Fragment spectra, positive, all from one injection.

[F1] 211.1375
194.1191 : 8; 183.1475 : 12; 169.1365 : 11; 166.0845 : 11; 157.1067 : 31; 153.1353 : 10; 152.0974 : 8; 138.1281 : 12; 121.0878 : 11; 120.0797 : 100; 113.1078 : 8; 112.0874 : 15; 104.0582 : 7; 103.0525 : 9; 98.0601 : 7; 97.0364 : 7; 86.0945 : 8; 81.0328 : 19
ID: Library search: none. Formula: undetermined. Neutral losses: 3 H2O to 157.1067. Small ions: 138.1281 C9H16N+. It comes off at 71 s.

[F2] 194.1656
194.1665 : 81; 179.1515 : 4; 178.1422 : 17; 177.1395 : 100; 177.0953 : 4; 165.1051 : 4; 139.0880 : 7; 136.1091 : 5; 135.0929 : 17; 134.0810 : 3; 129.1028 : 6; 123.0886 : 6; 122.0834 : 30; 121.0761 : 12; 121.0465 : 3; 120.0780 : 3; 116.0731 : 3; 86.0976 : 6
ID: C11H20N3+; most likely C11H19N3 as [M+H]+. No structure assigned. A better scan would help confirm this. Confidence 0.87. It comes off at 74 s.
Fragment ions: 86.0976 = C5H12N+ | 121.0761 = C7H9N2+ loss of C4H11N | 135.0929 = C8H11N2+ loss of C3H9N | 177.1395 = C11H17N2+ loss of NH3 | 194.1665 = C11H20N3+ precursor

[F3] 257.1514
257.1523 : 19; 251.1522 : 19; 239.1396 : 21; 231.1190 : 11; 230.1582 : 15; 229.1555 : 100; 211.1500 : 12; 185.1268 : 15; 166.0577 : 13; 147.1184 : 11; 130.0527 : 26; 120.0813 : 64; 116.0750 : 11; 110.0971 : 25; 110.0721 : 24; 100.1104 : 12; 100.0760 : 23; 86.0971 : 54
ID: Ion formula probably C12H21N2O4+. Confidence 0.58. It comes off at 69 s.
Fragment ions: 86.0971 = C5H12N+ | 100.0760 = C5H10NO+ | 100.1104 = C6H14N+ | 110.0971 = C7H12N+ | 120.0813 = C8H10N+ | 185.1268 = C9H17N2O2+ loss of C3H4O2 | 229.1555 = C11H21N2O3+ loss of CO | 239.1396 = C12H19N2O3+ loss of H2O

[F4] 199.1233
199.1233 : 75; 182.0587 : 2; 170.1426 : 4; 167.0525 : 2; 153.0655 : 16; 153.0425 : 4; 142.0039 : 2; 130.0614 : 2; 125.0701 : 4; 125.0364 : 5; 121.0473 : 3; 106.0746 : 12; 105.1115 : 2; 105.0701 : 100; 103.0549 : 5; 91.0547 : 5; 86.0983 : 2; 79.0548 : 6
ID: C13H15N2+; most likely C13H14N2 as [M+H]+. No structure assigned. A better scan would help confirm this. Confidence 0.85. It comes off at 74 s.
Possible structures for C13H14N2 [M+H]+ (probability): N-(2-ethylphenyl)-1-(1H-pyrrol-2-yl)methanimine, CCc1ccccc1N=Cc1ccc[nH]1: 11% | 1-[(3-methylphenyl)methyl]pyridin-4-imine, Cc1cccc(Cn2ccc(=N)cc2)c1: 9% | 1-[(2-methylphenyl)methyl]pyridin-4-imine, Cc1ccccc1Cn1ccc(=N)cc1: 9% | not listed: 71%
Fragment ions: 79.0548 = C6H7+ | 91.0547 = C7H7+ | 103.0549 = C8H7+ loss of C5H8N2 | 105.0701 = C8H9+ loss of C5H6N2 | 199.1233 = C13H15N2+ precursor

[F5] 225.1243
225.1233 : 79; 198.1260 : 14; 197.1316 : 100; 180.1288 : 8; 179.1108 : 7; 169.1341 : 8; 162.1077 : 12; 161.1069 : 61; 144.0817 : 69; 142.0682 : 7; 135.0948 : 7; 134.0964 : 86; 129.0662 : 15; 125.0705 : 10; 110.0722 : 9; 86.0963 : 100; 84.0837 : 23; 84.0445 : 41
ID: Ion formula C11H17N2O3+; adduct and structure open. Confidence 0.98. It comes off at 68 s.
Possible structures for C11H18N2O4 [M+H-H2O]+ (probability): Pyroglutamylleucine, CC(C)CC(NC(=O)C1CCC(=O)N1)C(=O)O: 17% | CC(C)CC1NC(=O)C(CCC(=O)O)NC1=O: 6% | 3-(5-butan-2-yl-3,6-dioxopiperazin-2-yl)propanoic acid, CCC(C)C1NC(=O)C(CCC(=O)O)NC1=O: 4% | not listed: 73%
Fragment ions: 84.0445 = C4H6NO+ | 86.0963 = C5H12N+ | 125.0705 = C6H9N2O+ | 129.0662 = C5H9N2O2+ loss of C6H8O | 134.0964 = C9H12N+ loss of C2H5NO3 | 144.0817 = C10H10N+ loss of CH7NO3 | 161.1069 = C10H13N2+ loss of CH2O2 + H2O | 169.1341 = C9H17N2O+ loss of C2O2 | 225.1233 = C11H17N2O3+ precursor

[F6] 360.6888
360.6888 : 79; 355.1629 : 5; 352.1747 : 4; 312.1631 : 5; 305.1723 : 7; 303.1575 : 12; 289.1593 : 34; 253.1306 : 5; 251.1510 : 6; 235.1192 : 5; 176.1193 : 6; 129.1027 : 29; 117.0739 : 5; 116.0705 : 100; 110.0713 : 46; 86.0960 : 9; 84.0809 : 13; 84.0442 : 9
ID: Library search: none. Formula: undetermined. Small ions: 116.0705 C5H10NO2+, 86.0960 C5H12N+, 84.0809 C5H10N+. It comes off at 73 s.

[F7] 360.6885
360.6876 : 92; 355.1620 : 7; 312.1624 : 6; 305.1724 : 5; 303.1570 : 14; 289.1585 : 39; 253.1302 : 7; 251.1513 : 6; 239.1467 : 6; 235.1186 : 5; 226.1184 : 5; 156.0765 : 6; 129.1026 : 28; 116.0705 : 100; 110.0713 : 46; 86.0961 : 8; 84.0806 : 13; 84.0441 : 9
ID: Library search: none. Formula: undetermined. Small ions: 116.0705 C5H10NO2+, 86.0961 C5H12N+, 84.0806 C5H10N+. It comes off at 75 s.

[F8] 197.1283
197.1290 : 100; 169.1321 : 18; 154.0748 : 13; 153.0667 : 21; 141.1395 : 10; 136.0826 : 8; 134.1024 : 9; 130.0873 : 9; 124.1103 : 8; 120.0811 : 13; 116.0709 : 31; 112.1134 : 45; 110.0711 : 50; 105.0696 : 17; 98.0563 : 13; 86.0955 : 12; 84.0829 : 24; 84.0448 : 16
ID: Ion formula probably C10H17N2O2+. Confidence 0.86. It comes off at 69 s.
Fragment ions: 84.0448 = C4H6NO+ | 86.0955 = C5H12N+ | 105.0696 = C8H9+ loss of C2H8N2O2 | 112.1134 = C7H14N+ loss of C3H3NO2 | 116.0709 = C5H10NO2+ loss of C5H7N | 120.0811 = C8H10N+ loss of C2H7NO2 | 124.1103 = C8H14N+ loss of C2H3NO2 | 130.0873 = C6H12NO2+ loss of C4H5N | 141.1395 = C8H17N2+ loss of C2O2 | 153.0667 = C7H9N2O2+ loss of C3H8 | 169.1321 = C9H17N2O+ loss of CO | 197.1290 = C10H17N2O2+ precursor

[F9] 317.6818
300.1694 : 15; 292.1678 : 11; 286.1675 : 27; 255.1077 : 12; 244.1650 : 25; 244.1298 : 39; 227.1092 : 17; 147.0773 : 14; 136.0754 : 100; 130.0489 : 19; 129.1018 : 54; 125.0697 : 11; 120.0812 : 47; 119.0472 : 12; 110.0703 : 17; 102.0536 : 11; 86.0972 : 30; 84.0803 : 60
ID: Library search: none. Formula: undetermined. Small ions: 102.0536 C4H8NO2+, 86.0972 C5H12N+, 84.0803 C5H10N+. Often a marker: 86.0972 (leucine or isoleucine immonium), 84.0803 (lysine or pipecolate immonium); isomers are possible. It comes off at 70 s.

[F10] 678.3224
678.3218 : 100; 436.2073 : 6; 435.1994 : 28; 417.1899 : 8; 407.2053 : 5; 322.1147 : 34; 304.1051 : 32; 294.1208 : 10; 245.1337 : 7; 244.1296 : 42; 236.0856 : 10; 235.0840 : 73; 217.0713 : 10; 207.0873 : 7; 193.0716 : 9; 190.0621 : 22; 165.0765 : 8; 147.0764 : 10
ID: Ion formula probably C29H44N9O10+. Confidence 0.84. It comes off at 73 s.
Fragment ions: 147.0764 = C5H11N2O3+ | 678.3218 = C29H44N9O10+ precursor

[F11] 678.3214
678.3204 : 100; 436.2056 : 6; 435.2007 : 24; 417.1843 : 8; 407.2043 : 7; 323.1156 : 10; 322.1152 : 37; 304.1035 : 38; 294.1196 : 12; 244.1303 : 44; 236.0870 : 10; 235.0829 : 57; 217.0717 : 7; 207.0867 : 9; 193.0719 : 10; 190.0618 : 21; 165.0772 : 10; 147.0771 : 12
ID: Ion formula probably C29H44N9O10+. Confidence 0.84. It comes off at 72 s.
Fragment ions: 147.0771 = C5H11N2O3+ | 165.0772 = C7H9N4O+ | 678.3204 = C29H44N9O10+ precursor

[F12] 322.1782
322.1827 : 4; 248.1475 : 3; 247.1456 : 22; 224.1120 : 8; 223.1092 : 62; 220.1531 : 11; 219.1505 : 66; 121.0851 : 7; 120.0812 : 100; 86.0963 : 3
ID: [M+H]+ of C16H23N3O4; probably Val-Phe-Gly, CC(C)C(N)C(=O)NC(Cc1ccccc1)C(=O)NCC(=O)O or a near isomer. Confidence 0.79. It comes off at 68 s.
Possible structures for C16H23N3O4 [M+H]+ (probability): Val-Phe-Gly, CC(C)C(N)C(=O)NC(Cc1ccccc1)C(=O)NCC(=O)O: 79% | not listed: 21%
Fragment ions: 120.0812 = C8H10N+ | 219.1505 = C13H19N2O+ | 247.1456 = C14H19N2O2+ loss of C2H5NO2

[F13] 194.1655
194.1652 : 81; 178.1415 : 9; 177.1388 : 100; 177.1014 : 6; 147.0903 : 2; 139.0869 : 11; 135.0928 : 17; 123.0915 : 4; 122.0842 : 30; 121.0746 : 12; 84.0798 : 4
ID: C11H20N3+; most likely C11H19N3 as [M+H]+. No structure assigned. Confidence 0.87. It comes off at 75 s.
Fragment ions: 121.0746 = C7H9N2+ loss of C4H11N | 135.0928 = C8H11N2+ loss of C3H9N | 177.1388 = C11H17N2+ loss of NH3 | 194.1652 = C11H20N3+ precursor

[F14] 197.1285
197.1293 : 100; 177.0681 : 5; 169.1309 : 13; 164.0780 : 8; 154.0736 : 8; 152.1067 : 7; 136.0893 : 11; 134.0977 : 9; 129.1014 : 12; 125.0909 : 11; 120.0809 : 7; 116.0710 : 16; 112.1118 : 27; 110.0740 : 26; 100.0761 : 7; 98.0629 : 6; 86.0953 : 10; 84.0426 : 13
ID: Ion formula probably C10H17N2O2+. Class: Carboxylic acids and derivatives. Confidence 0.58. It comes off at 69 s.
Fragment ions: 84.0426 = C4H6NO+ | 86.0953 = C5H12N+ | 100.0761 = C5H10NO+ loss of C5H7NO | 112.1118 = C7H14N+ loss of C3H3NO2 | 116.0710 = C5H10NO2+ loss of C5H7N | 120.0809 = C8H10N+ loss of C2H7NO2 | 129.1014 = C6H13N2O+ loss of C4H4O | 134.0977 = C9H12N+ loss of CH5NO2 | 152.1067 = C9H14NO+ loss of CH3NO | 197.1293 = C10H17N2O2+ precursor

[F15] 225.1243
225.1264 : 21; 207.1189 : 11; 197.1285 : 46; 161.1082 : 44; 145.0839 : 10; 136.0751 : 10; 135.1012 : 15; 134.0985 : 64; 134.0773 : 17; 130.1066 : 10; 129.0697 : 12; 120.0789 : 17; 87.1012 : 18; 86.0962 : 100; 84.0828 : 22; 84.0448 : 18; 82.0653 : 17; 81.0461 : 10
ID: C11H17N2O3+; most likely C11H16N2O3 as [M+H]+. No structure assigned. A better scan would help confirm this. Confidence 0.75. It comes off at 73 s.
Fragment ions: 81.0461 = C4H5N2+ | 82.0653 = C5H8N+ | 84.0448 = C4H6NO+ | 86.0962 = C5H12N+ | 120.0789 = C8H10N+ | 129.0697 = C10H9+ loss of CH8N2O3 | 136.0751 = C8H10NO+ loss of C3H7NO2 | 161.1082 = C10H13N2+ loss of CH2O2 + H2O | 197.1285 = C10H17N2O2+ loss of CO

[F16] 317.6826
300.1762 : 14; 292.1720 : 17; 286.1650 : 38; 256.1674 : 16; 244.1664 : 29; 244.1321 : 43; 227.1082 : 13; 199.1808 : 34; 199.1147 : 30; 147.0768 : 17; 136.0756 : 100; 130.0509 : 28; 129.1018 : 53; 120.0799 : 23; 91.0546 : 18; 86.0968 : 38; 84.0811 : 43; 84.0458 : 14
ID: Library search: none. Formula: undetermined. Small ions: 91.0546 C7H7+, 86.0968 C5H12N+, 84.0811 C5H10N+, 84.0458 C4H6NO+. Often a marker: 91.0546 (benzyl or tropylium), 86.0968 (leucine or isoleucine immonium), 84.0811 (lysine or pipecolate immonium); isomers are possible. It comes off at 73 s.

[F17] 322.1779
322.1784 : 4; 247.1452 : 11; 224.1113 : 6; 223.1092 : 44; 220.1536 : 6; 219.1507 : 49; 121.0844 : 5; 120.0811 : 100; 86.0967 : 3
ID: [M+H]+ of C16H23N3O4; probably Val-Phe-Gly, CC(C)C(N)C(=O)NC(Cc1ccccc1)C(=O)NCC(=O)O or a near isomer. Confidence 0.79. It comes off at 68 s.
Possible structures for C16H23N3O4 [M+H]+ (probability): Val-Phe-Gly, CC(C)C(N)C(=O)NC(Cc1ccccc1)C(=O)NCC(=O)O: 79% | not listed: 21%
Fragment ions: 120.0811 = C8H10N+ | 219.1507 = C13H19N2O+ | 247.1452 = C14H19N2O2+ loss of C2H5NO2 | 322.1784 = C16H24N3O4+ precursor

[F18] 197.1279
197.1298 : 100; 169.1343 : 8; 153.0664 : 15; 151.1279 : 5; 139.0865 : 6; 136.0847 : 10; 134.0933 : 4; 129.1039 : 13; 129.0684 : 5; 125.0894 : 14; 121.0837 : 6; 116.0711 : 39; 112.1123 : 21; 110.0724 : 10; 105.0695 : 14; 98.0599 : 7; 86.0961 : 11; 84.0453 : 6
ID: Ion formula probably C10H17N2O2+. A better scan would help confirm this. Confidence 0.84. It comes off at 70 s.
Fragment ions: 84.0453 = C4H6NO+ | 86.0961 = C5H12N+ | 98.0599 = C5H8NO+ loss of C5H9NO | 105.0695 = C8H9+ loss of C2H8N2O2 | 112.1123 = C7H14N+ loss of C3H3NO2 | 116.0711 = C5H10NO2+ loss of C5H7N | 139.0865 = C7H11N2O+ loss of C3H6O | 153.0664 = C7H9N2O2+ loss of C3H8 | 169.1343 = C9H17N2O+ loss of CO | 197.1298 = C10H17N2O2+ precursor

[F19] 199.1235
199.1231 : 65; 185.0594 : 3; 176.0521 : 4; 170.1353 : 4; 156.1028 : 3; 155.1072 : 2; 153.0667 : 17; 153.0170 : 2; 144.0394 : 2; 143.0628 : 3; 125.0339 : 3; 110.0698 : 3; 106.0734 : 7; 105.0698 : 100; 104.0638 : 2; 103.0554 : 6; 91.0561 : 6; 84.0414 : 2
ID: C13H15N2+; most likely C13H14N2 as [M+H]+. No structure assigned. A better scan would help confirm this. Confidence 0.85. It comes off at 73 s.
Possible structures for C13H14N2 [M+H]+ (probability): N-(2-ethylphenyl)-1-(1H-pyrrol-2-yl)methanimine, CCc1ccccc1N=Cc1ccc[nH]1: 11% | 1-[(3-methylphenyl)methyl]pyridin-4-imine, Cc1cccc(Cn2ccc(=N)cc2)c1: 9% | 1-[(2-methylphenyl)methyl]pyridin-4-imine, Cc1ccccc1Cn1ccc(=N)cc1: 9% | not listed: 71%
Fragment ions: 103.0554 = C8H7+ loss of C5H8N2 | 105.0698 = C8H9+ loss of C5H6N2 | 199.1231 = C13H15N2+ precursor

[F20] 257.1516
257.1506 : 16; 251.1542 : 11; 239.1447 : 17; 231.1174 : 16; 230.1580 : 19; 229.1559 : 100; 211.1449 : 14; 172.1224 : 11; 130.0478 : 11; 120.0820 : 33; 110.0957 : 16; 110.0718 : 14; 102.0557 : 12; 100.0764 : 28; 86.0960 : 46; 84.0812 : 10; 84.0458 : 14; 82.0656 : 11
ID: Ion formula probably C12H21N2O4+. Confidence 0.58. It comes off at 68 s.
Fragment ions: 82.0656 = C5H8N+ | 84.0458 = C4H6NO+ | 84.0812 = C5H10N+ | 86.0960 = C5H12N+ | 100.0764 = C5H10NO+ | 102.0557 = C4H8NO2+ | 110.0957 = C7H12N+ | 120.0820 = C8H10N+ | 211.1449 = C11H19N2O2+ loss of CH2O2 | 229.1559 = C11H21N2O3+ loss of CO | 257.1506 = C12H21N2O4+ precursor

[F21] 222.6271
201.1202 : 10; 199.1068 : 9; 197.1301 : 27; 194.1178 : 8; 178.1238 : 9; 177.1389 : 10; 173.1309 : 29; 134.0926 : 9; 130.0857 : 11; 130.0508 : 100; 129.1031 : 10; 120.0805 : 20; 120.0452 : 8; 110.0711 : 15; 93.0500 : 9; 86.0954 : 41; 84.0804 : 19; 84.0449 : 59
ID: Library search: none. Formula: undetermined. It comes off at 74 s.

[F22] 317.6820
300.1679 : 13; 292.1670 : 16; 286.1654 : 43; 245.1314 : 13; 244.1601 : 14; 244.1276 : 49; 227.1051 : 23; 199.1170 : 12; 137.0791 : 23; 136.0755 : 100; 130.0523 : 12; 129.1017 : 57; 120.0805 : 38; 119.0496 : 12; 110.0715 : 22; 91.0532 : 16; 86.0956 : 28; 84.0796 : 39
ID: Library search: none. Formula: undetermined. Small ions: 86.0956 C5H12N+, 84.0796 C5H10N+. Often a marker: 86.0956 (leucine or isoleucine immonium), 84.0796 (lysine or pipecolate immonium); isomers are possible. It comes off at 72 s.

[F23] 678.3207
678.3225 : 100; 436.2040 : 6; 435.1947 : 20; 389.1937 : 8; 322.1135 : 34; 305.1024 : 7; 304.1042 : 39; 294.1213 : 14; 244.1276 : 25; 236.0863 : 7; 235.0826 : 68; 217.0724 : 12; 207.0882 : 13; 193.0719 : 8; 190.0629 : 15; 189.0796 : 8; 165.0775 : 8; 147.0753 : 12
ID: Ion formula probably C29H44N9O10+. Confidence 0.84. It comes off at 70 s.
Fragment ions: 147.0753 = C5H11N2O3+ | 165.0775 = C7H9N4O+ | 190.0629 = C14H8N+ | 207.0882 = C9H11N4O2+ | 678.3225 = C29H44N9O10+ precursor

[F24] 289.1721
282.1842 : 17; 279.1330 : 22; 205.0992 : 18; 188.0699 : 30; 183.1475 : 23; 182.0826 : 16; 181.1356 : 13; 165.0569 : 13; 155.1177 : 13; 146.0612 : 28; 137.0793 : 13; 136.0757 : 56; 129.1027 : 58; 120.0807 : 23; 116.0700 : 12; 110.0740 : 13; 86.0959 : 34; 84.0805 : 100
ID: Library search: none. Formula: undetermined. Small ions: 120.0807 C8H10N+, 86.0959 C5H12N+, 84.0805 C5H10N+. Often a marker: 120.0807 (phenylalanine immonium), 86.0959 (leucine or isoleucine immonium), 84.0805 (lysine or pipecolate immonium); isomers are possible. It comes off at 74 s.

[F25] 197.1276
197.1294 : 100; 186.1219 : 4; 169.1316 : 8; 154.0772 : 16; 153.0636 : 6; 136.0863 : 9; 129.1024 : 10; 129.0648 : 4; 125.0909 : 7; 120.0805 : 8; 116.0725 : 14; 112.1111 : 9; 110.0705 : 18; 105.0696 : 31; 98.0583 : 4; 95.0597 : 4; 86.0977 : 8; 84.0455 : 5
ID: Ion formula probably C10H17N2O2+. Confidence 0.86. It comes off at 72 s.
Fragment ions: 84.0455 = C4H6NO+ | 86.0977 = C5H12N+ | 95.0597 = C5H7N2+ | 98.0583 = C5H8NO+ loss of C5H9NO | 105.0696 = C8H9+ loss of C2H8N2O2 | 112.1111 = C7H14N+ loss of C3H3NO2 | 120.0805 = C8H10N+ loss of C2H7NO2 | 129.0648 = C5H9N2O2+ loss of C5H8 | 129.1024 = C6H13N2O+ loss of C4H4O | 169.1316 = C9H17N2O+ loss of CO | 197.1294 = C10H17N2O2+ precursor

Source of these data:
Organism listed for the study: Escherichia coli
MS platform: maXis 4G
Extract: solid-phase extraction, methanol eluate
Material: culture supernatant
Medium: tryptic soy broth
Project: AMG Bloom Attack
